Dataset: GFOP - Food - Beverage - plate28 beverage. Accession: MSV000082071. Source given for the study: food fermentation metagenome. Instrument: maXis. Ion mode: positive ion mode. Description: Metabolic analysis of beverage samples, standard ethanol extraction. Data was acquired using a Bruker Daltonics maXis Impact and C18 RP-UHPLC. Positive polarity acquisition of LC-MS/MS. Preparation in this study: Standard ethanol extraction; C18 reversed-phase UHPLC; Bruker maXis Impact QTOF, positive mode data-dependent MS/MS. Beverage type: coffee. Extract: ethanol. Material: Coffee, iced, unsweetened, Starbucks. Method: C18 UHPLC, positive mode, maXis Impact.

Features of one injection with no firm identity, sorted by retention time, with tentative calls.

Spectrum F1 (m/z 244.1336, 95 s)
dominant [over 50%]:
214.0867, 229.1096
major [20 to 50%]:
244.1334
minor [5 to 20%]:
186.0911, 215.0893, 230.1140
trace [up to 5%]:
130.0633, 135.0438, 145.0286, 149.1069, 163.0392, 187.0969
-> C15H18NO2+; most likely C15H17NO2 as [M+H]+. No structure assigned.
Peak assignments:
  186.0911 C12H12NO+ (C3H6O lost)
  214.0867 C13H12NO2+ (C2H6 lost)
  229.1096 C14H15NO2+•
  244.1334 precursor
Ranked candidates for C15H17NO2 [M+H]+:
  5,8-dimethoxy-1,2,3,4-tetrahydroacridine, COc1ccc(OC)c2nc3c(cc12)CCCC3: 0.13
  not listed: 0.87

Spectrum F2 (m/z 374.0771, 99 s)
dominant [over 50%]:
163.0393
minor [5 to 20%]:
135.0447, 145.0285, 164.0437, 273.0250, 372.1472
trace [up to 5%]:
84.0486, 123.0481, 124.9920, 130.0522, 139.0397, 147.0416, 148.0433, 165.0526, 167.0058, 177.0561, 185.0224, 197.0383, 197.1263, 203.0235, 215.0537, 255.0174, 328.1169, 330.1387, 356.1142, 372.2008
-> Ranked ion formulas (unconfirmed): C15H15F3N3O3S+ (87% of fragment height). The first would be C15H14F3N3O3S as [M+H]+. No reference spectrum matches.

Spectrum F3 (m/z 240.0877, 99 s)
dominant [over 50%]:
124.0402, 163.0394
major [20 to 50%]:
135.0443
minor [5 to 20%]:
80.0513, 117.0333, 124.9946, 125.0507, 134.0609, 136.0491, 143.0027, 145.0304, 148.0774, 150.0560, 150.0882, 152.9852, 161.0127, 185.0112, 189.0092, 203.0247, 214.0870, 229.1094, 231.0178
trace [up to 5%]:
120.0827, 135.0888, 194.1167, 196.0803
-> Ion formula probably C11H14NO5+.
Peak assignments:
  117.0333 C8H5O+ (C3H9NO4 lost)
  124.0402 C6H6NO2+ (C5H8O3 lost)
  134.0609 C8H8NO+ (C3H6O4 lost)
  135.0443 C8H7O2+ (C3H7NO3 lost)
  150.0560 C8H8NO2+ (C3H6O3 lost)
  163.0394 C9H7O3+ (C2H7NO2 lost)

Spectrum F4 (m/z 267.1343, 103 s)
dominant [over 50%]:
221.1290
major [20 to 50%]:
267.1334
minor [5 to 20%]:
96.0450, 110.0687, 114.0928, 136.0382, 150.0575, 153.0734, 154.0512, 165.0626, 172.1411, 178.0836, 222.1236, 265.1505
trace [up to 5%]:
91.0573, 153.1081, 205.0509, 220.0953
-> Mass differences fit CH2O2 to 221.1290. By mass alone: 96.0450 C5H6NO+. Ranked ion formulas (unconfirmed): C13H19N2O4+ (27% of fragment height). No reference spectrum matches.

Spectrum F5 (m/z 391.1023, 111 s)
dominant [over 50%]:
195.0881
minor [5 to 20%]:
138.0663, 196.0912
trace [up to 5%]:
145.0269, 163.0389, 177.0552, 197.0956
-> Ion formula probably C17H20NaO9+. Another ion of the same compound would help confirm this.

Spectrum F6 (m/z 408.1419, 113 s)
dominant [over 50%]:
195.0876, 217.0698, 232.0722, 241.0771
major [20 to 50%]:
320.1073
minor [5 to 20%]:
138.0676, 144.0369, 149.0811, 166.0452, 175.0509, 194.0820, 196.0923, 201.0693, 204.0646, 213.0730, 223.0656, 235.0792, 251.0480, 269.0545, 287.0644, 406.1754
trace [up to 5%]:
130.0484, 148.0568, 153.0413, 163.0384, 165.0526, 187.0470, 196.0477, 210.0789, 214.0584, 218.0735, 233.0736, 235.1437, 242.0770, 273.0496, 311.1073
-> Ranked ion formulas (unconfirmed): C19H26N3O3S2+ (94% of fragment height). The first would be C19H25N3O3S2 as [M+H]+. Under C19H26N3O3S2+: fragment formulas: 320.1073 C15H18N3O3S+, 251.0480 C11H11N2O3S+, 235.0792 C13H15O2S+, 232.0722 C11H10N3O3+, 195.0876 C8H19OS2+, 194.0820 C10H12NO3+, 175.0509 C9H7N2O2+. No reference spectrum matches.

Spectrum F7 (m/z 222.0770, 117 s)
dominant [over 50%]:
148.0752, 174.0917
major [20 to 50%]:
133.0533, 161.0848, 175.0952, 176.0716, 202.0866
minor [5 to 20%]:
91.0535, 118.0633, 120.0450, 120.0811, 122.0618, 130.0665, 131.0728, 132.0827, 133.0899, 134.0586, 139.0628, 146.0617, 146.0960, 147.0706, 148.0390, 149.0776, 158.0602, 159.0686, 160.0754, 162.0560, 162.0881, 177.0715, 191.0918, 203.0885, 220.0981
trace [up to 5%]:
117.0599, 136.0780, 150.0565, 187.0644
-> C11H12NO4+; most likely C11H11NO4 as [M+H]+. No structure assigned.

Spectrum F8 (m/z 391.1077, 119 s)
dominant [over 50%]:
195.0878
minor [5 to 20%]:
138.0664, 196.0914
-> Ranked ion formulas (unconfirmed): C17H19N4O5S+ (95% of fragment height). The first would be C17H18N4O5S as [M+H]+. Under C17H19N4O5S+: peaks explained: 195.0878 C8H11N4O2+, 138.0664 C6H8N3O+. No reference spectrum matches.

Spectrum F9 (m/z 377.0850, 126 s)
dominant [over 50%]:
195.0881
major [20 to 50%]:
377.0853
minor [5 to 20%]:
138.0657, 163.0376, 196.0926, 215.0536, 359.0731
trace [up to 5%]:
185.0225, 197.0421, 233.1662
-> Ion formula C16H18NaO9+; adduct and structure open. Another ion of the same compound would help confirm this.

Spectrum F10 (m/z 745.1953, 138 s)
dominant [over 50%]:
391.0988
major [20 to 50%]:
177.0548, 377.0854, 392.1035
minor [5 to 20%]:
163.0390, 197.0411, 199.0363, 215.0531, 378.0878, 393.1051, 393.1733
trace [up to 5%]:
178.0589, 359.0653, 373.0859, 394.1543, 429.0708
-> C33H38NaO18+; most likely C33H38O18 as [M+Na]+. No structure assigned. Class: Organooxygen compounds.
Peak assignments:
  163.0390 C9H7O3+
  177.0548 C10H9O3+
  199.0363 C10H8NaO3+
  215.0531 C7H12NaO6+
  429.0708 C10H21O18+

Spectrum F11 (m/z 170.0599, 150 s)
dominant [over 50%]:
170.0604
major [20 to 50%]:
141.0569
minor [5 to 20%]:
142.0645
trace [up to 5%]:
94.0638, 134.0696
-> C11H8NO+; most likely C11H7NO as [M+H]+. No structure assigned. A better scan would help confirm this.
Peak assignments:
  141.0569 C10H7N+•
  142.0645 C10H8N+ (CO lost)
  170.0604 precursor
Ranked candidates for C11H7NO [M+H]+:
  cyclopenta[g][1,4]benzoxazine, c1cc2cc3nccoc3cc2c1: 0.23
  not listed: 0.77

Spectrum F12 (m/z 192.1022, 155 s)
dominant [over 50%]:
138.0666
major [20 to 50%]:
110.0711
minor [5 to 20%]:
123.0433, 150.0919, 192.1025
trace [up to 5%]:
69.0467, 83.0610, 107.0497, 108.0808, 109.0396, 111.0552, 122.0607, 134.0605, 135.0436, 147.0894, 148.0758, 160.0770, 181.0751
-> Ion formula C11H14NO2+; adduct and structure open. A better scan would help confirm this.

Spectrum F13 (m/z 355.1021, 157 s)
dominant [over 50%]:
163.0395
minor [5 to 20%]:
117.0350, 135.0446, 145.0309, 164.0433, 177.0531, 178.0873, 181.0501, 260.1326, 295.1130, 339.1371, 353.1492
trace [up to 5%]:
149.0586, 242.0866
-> Ranked ion formulas (unconfirmed): C10H20N4O8P+ (71% of fragment height). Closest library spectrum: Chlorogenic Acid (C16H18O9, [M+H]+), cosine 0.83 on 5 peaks; too weak to name it.

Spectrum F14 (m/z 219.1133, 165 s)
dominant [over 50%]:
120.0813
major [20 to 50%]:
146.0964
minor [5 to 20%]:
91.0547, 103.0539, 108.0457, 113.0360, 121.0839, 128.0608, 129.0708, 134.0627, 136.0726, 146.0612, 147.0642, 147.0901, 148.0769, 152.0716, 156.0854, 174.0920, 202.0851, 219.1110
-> Ion formula probably C12H15N2O2+. This spectrum alone may not be enough to confirm it.
Peak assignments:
  91.0547 C7H7+ (C5H8N2O2 lost)
  103.0539 C8H7+ (C4H8N2O2 lost)
  120.0813 C8H10N+ (C4H5NO2 lost)
  129.0708 C10H9+ (C2H6N2O2 lost)
  146.0612 C9H8NO+ (C3H7NO lost)
  146.0964 C10H12N+ (C2H3NO2 lost)
  148.0769 C9H10NO+ (C3H5NO lost)
  152.0716 C8H10NO2+ (C4H5N lost)
  174.0920 C11H12NO+ (CH3NO lost)
  219.1110 precursor
Ranked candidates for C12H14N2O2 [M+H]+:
  Cyclo(L-Phe-Ala), CC1NC(=O)C(Cc2ccccc2)NC1=O: 0.24
  not listed: 0.76

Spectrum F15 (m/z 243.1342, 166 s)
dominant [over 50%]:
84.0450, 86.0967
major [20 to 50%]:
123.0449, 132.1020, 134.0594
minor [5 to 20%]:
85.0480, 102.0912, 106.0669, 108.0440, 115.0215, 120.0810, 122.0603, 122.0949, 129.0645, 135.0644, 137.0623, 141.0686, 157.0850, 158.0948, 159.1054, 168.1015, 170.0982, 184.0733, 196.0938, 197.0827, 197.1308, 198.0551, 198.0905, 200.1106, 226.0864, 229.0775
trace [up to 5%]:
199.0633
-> C11H19N2O4+; most likely C11H18N2O4 as [M+H]+. No structure assigned. Class: Carboxylic acids and derivatives.
Peak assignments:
  84.0450 C4H6NO+ (C7H13NO3 lost)
  86.0967 C5H12N+ (C6H7NO4 lost)
  102.0912 C5H12NO+ (C6H7NO3 lost)
  108.0440 C6H6NO+ (C5H13NO3 lost)
  120.0810 C8H10N+ (C3H9NO4 lost)
  122.0603 C7H8NO+ (C4H11NO3 lost)
  123.0449 C7H7O2+ (C4H12N2O2 lost)
  132.1020 C6H14NO2+ (C5H5NO2 lost)
  134.0594 C8H8NO+ (C3H11NO3 lost)
  168.1015 C9H14NO2+ (C2H5NO2 lost)
  184.0733 C9H12O4+•
Ranked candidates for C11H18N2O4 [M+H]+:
  Pyroglutamylleucine, CC(C)CC(NC(=O)C1CCC(=O)N1)C(=O)O: 0.15
  PyroglutamylIsoleucine, CCC(C)C(NC(=O)C1CCC(=O)N1)C(=O)O: 0.07
  CC=C(NC=O)C(=O)NC(CC(C)C)C(=O)O (in silico): 0.03
  not listed: 0.75

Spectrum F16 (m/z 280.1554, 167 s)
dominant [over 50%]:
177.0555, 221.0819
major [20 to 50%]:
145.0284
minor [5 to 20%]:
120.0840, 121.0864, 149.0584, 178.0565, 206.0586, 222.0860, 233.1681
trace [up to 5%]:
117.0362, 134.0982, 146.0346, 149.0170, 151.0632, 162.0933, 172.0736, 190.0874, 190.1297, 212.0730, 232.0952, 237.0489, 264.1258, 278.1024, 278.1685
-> [M]+ of C15H22NO4, probably Feruloylcholine, COc1cc(C=CC(=O)OCC[N+](C)(C)C)ccc1O. Class: Cinnamic acids and derivatives.
Peak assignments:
  121.0864 C5H13O3+ (C10H9NO lost)
  145.0284 C9H5O2+ (C6H17NO2 lost)
  177.0555 C10H9O3+ feruloyl acylium
  221.0819 C12H13O4+ (piece *CCOC(=O)C=Cc1ccc(O)c(OC)c1)
Ranked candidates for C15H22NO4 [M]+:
  Feruloylcholine, COc1cc(C=CC(=O)OCC[N+](C)(C)C)ccc1O: 0.76
  COc1ccc(C=CC(=O)OCC[N+](C)(C)C)cc1O: 0.05
  not listed: 0.19
